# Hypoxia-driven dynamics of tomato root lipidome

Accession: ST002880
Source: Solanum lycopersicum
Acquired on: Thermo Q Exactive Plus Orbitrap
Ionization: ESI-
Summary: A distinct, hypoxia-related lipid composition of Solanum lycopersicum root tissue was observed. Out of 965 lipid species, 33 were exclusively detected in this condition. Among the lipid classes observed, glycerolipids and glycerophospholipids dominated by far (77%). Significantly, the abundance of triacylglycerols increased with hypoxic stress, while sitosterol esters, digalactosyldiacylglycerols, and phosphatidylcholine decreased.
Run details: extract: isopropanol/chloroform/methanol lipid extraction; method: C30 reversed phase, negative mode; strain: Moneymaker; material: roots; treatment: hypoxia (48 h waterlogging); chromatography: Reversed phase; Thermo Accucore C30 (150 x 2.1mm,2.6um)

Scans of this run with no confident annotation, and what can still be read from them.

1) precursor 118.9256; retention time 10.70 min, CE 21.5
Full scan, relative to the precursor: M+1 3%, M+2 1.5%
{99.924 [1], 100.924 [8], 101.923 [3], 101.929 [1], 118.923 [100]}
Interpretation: Reads as inorganic or metal-containing ion.

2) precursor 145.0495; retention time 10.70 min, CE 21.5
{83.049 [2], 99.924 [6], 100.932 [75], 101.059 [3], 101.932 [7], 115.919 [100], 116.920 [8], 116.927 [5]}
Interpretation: Reads as inorganic or metal-containing ion. The spectrum may be mixed.

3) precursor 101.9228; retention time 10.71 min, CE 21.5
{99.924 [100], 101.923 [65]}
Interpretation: Reads as inorganic or metal-containing ion. This scan alone may not settle the call. The spectrum may be mixed.
